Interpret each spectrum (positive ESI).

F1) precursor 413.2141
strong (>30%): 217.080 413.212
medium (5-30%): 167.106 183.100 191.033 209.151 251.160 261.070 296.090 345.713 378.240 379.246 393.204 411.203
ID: Composition C19H34NaO8+; not identified further. This ion alone may not settle the call. RT = 234 s

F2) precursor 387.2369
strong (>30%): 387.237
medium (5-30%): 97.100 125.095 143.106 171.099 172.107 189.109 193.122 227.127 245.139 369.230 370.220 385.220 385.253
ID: Composition C20H35O7+; not identified further. This ion alone may not settle the call. RT = 248 s

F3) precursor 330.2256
strong (>30%): 105.032 [C7H5O+] 149.057 [C9H9O2+]
medium (5-30%): 107.085 [C8H11+] 115.054 [C9H7+] 127.069 135.078 137.056 149.028 209.117 267.118 269.192 271.091 287.132 295.189 [C17H27O4+ loss of H2O + NH3]
ID: Ion formula probably C17H32NO5+. A better scan would help confirm this. RT = 229 s

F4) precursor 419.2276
strong (>30%): 201.110 [C10H17O4+] 273.168 [C14H25O5+] 401.216 [C20H33O8+ loss of H2O]
medium (5-30%): 101.058 [C5H9O2+] 111.043 [C6H7O2+] 129.053 [C6H9O3+] 202.112 274.172 402.219
weak (<5%): 183.100 209.117 255.161 291.179 417.188
ID: [M+H]+ of C20H34O9; best candidate, uncertain: (AA-BD)2 linear, O=C(O)CCCCC(=O)OCCCCOC(=O)CCCCC(=O)OCCCCO. RT = 252 s.
Ranked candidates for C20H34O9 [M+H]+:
- (AA-BD)2 linear, O=C(O)CCCCC(=O)OCCCCOC(=O)CCCCC(=O)OCCCCO 0.63
- none of these 0.37

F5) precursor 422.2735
strong (>30%): 387.236 [C21H33F2O4+ loss of H2O + NH3] 388.243 [C20H35FNO5+ loss of CH3F]
medium (5-30%): 105.037 111.083 123.045 [C4H8FO3+] 205.120 [C13H17O2+] 217.141 227.127 245.136 [C12H21O5+] 246.141 260.149 [C12H22NO5+] 261.105 369.223 [C21H31F2O3+ loss of 2 H2O + NH3] 370.227
ID: Ion formula probably C21H38F2NO5+. RT = 248 s

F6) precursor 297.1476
strong (>30%): 237.089 [C16H13O2+ loss of C3H8O] 279.135 [C19H19O2+ loss of H2O] 297.147 [precursor]
medium (5-30%): 128.062 165.067 177.090 [C11H13O2+] 197.056 209.119 211.074 [C14H11O2+ loss of C5H10O] 223.072 [C15H11O2+ loss of C4H10O] 251.105 [C17H15O2+ loss of C2H6O] 261.124 [C19H17O+ loss of 2 H2O] 263.163 280.141
ID: Ion formula probably C19H21O3+. A better scan would help confirm this. RT = 225 s.
Ranked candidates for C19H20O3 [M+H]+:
- Cryptotanshinone, CC1COC2=C1C(=O)C(=O)c1c2ccc2c1CCCC2(C)C 0.07
- CC1CC2=C(O1)c1ccc3c(c1C(=O)C2=O)CCCC3(C)C 0.05
- none of these 0.88

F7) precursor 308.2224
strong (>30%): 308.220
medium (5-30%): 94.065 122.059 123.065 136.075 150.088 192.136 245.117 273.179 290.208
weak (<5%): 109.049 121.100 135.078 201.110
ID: Ion formula probably C18H30NO3+. RT = 216 s

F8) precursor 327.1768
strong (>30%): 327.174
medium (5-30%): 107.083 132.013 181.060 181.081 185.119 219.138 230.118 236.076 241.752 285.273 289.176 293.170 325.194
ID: Composition C15H28NaO6+; not identified further. This ion alone may not settle the call. RT = 217 s

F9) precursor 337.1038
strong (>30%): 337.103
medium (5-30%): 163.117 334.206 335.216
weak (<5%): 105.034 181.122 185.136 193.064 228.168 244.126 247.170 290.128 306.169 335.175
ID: Ion formula probably C18H18NaO5+. This ion alone may not settle the call. RT = 250 s

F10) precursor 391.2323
strong (>30%): 245.136 [C12H21O5+] 251.045 373.220 [C19H33O7+ loss of H2O] 374.225
medium (5-30%): 171.100 [C9H15O3+] 203.122 213.108 [C11H17O4+] 217.141 [C11H21O4+] 231.122 [C11H19O5+] 246.144 292.180 296.094 355.211 [C19H31O6+ loss of 2 H2O] 389.197
ID: Ion formula probably C19H35O8+. RT = 234 s

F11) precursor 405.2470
strong (>30%): 217.141 [C11H21O4+] 245.137 [C12H21O5+] 387.235 [C20H35O7+ loss of H2O]
medium (5-30%): 125.095 [C8H13O+] 143.103 163.073 [C10H11O2+] 171.100 [C9H15O3+] 189.112 [C9H17O4+] 227.128 [C12H19O4+] 293.192 [C14H29O6+] 310.124 369.226 [C20H33O6+ loss of 2 H2O] 388.236 403.173
ID: Ion formula probably C20H37O8+. RT = 246 s

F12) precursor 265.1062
strong (>30%): 173.059 [C11H9O2+ loss of C3H8O3] 190.058 205.085 [C12H13O3+ loss of C2H4O2] 217.084 [C13H13O3+ loss of CH4O2]
medium (5-30%): 102.043 115.053 [C9H7+] 128.060 129.066 137.060 [C8H9O2+] 147.042 [C9H7O2+] 181.119 206.094 207.093 235.091
ID: Ion formula probably C14H17O5+. RT = 215 s.
Ranked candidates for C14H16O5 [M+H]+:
- C=CC1C2C=C(C(=O)OC)C3C1COC3(OC)C2=O 0.09
- COC(=O)C12C=CC(=O)C3(OC)OCC(C=CC1)C23 0.03
- COC(=O)C1=C(O)CCc2c1ccc(OC)c2OC 0.03
- none of these 0.85

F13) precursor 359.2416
strong (>30%): 105.031 [C7H5O+] 163.074 [C10H11O2+]
medium (5-30%): 125.095 [C8H13O+] 153.123 185.111 191.099 269.205 321.207 359.240 [precursor]
weak (<5%): 111.041 164.077 182.003 229.112 243.052
ID: Ion formula probably C19H35O6+. This ion alone may not settle the call. RT = 236 s

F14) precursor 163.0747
strong (>30%): 105.032 [C7H5O+ loss of C3H6O] 163.074 [precursor]
medium (5-30%): 106.035
weak (<5%): 103.048 104.027 107.042 128.981 133.066 137.056 145.069 148.066 152.070 154.055 160.074
ID: Composition C10H11O2+; not identified further. A better scan would help confirm this. RT = 233 s.
Ranked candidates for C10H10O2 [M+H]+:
- Benzoylacetone, CC(=O)CC(=O)c1ccccc1 0.40
- Allyl benzoate, C=CCOC(=O)c1ccccc1 0.11
- none of these 0.49

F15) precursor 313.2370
strong (>30%): 105.034 [C7H5O+] 149.058 [C9H9O2+]
medium (5-30%): 109.099 [C8H13+] 111.079 [C7H11O+] 123.078 [C8H11O+] 149.126 151.112 [C10H15O+] 155.105 [C9H15O2+] 193.159 [C13H21O+] 259.202 [C18H27O+ loss of 3 H2O] 275.200 277.218 [C18H29O2+ loss of 2 H2O] 295.134 295.220
ID: Ion formula probably C18H33O4+. A better scan would help confirm this. RT = 247 s

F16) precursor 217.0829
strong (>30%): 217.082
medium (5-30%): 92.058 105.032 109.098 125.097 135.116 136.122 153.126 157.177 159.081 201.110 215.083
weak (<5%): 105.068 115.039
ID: Composition C11H14NaO3+; not identified further. This ion alone may not settle the call. RT = 230 s

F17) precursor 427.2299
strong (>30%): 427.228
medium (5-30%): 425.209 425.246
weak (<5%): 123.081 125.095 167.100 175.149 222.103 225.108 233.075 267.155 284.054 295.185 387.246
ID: Composition C20H36NaO8+; not identified further. This ion alone may not settle the call. RT = 248 s

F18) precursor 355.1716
strong (>30%): 355.170 [precursor]
medium (5-30%): 235.132 [C14H19O3+]
weak (<5%): 121.063 129.053 149.089 157.038 160.081 175.107 [C10H16NaO+] 188.083 193.119 [C10H18NaO2+] 236.137 241.104 261.121 340.094
ID: Likely formula C16H28O7 ([M+Na]+, ion C16H28NaO7+). This ion alone may not settle the call. RT = 253 s

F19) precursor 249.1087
strong (>30%): 249.108 [precursor]
medium (5-30%): 155.085 [C12H11+ loss of H7NaO4] 189.123
weak (<5%): 122.109 124.957 127.111 [C8H15O+] 132.051 193.138 194.071 200.066 204.113 224.117 225.073 230.106
ID: Likely formula C12H18O4 ([M+Na]+, ion C12H18NaO4+). This ion alone may not settle the call. RT = 216 s

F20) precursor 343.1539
strong (>30%): 105.032 [C7H5O+] 163.074 [C10H11O2+]
medium (5-30%): 107.088 164.074 181.049 [C9H9O4+] 183.099 [C10H15O3+] 247.164 293.207 300.171 307.190 309.163 323.185 325.102 341.200
ID: [M+H]+ of C20H22O5; probably Di(propylene glycol) dibenzoate, CC(COCC(C)OC(=O)c1ccccc1)OC(=O)c1ccccc1 or a near isomer. Likely class: Benzene and substituted derivatives. RT = 219 s.
Ranked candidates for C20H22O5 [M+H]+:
- Di(propylene glycol) dibenzoate, CC(COCC(C)OC(=O)c1ccccc1)OC(=O)c1ccccc1 0.43
- 3-(3-benzoyloxypropoxy)propyl benzoate, O=C(OCCCOCCCOC(=O)c1ccccc1)c1ccccc1 0.08
- 2-(2-benzoyloxypropoxy)propyl benzoate, CC(COC(=O)c1ccccc1)OCC(C)OC(=O)c1ccccc1 0.07
- none of these 0.42

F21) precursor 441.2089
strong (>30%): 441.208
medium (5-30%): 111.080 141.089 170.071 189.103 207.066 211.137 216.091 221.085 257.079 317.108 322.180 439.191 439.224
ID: Ion formula probably C20H34NaO9+. This ion alone may not settle the call. RT = 241 s

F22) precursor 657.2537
strong (>30%): 181.048 [C9H9O4+] 343.099 [C15H19O9+]
medium (5-30%): 107.048 [C7H7O+] 140.042 182.052 199.059 [C9H11O5+] 241.072 [C11H13O6+] 321.147 [C21H21O3+] 339.159 344.101
weak (<5%): 133.063 [C9H9O+] 153.051 297.144 [C19H21O3+] 301.091 [C13H17O8+]
ID: Likely formula C34H40O13 ([M+H]+, ion C34H41O13+). RT = 220 s.
Ranked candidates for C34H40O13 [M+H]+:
- COc1cc(C(=O)OCC2OC(OC(CCc3ccc(O)cc3)CC(=O)CCc3ccc(O)cc3)C(O)C(O)C2O)cc(OC)c1O (in silico) 0.12
- none of these 0.88

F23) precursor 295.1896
strong (>30%): 209.116 [C12H17O3+ loss of C5H10O] 295.189 [precursor]
medium (5-30%): 125.059 [C7H9O2+] 135.117 [C10H15+] 191.103 210.119 211.074 211.169 [C13H23O2+ loss of C4H4O2] 237.089 257.246 277.175 [C17H25O3+ loss of H2O] 279.134 293.171 293.205
ID: Ion formula probably C17H27O4+. A better scan would help confirm this. RT = 228 s

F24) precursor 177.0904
strong (>30%): 105.033 [C7H5O+ loss of C4H8O] 177.090 [precursor]
medium (5-30%): 106.036 107.042 119.082 123.044 [C7H7O2+ loss of C4H6] 129.021 147.033 165.043 175.145
weak (<5%): 97.989 115.055 [C9H7+ loss of C2H6O2] 133.093 149.966
ID: Ion formula probably C11H13O2+. A better scan would help confirm this. RT = 231 s

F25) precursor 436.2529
strong (>30%): 201.110 [C10H17O4+] 273.168 [C14H25O5+] 401.215 [C20H33O8+ loss of H2O + NH3]
medium (5-30%): 111.043 [C6H7O2+] 197.113 202.113 235.132 [C14H19O3+] 236.135 291.179 [C14H27O6+] 318.138 329.155 377.154 402.219 419.229 [C20H35O9+ loss of NH3]
ID: [M+NH4]+ of C20H34O9; best candidate, uncertain: (AA-BD)2 linear, O=C(O)CCCCC(=O)OCCCCOC(=O)CCCCC(=O)OCCCCO. RT = 253 s.
Ranked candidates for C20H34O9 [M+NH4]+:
- (AA-BD)2 linear, O=C(O)CCCCC(=O)OCCCCOC(=O)CCCCC(=O)OCCCCO 0.57
- none of these 0.43

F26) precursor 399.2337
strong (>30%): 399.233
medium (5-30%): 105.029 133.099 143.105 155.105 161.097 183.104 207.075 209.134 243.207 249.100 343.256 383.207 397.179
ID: Composition C19H36NaO7+; not identified further. This ion alone may not settle the call. RT = 236 s

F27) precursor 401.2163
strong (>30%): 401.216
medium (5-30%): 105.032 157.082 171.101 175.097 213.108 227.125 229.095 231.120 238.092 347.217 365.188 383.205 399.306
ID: Ion formula probably C20H33O8+. A better scan would help confirm this. RT = 241 s

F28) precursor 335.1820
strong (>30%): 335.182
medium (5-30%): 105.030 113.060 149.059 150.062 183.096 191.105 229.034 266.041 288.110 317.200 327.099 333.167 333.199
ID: Ion formula probably C17H28NaO5+. This ion alone may not settle the call. RT = 224 s

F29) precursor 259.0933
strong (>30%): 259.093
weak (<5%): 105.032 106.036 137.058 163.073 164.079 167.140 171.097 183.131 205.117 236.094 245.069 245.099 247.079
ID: Composition C13H16NaO4+; not identified further. This ion alone may not settle the call. RT = 253 s

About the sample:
Species: Homo sapiens
Mass spectrometer: maXis
Material: skin swab
Study: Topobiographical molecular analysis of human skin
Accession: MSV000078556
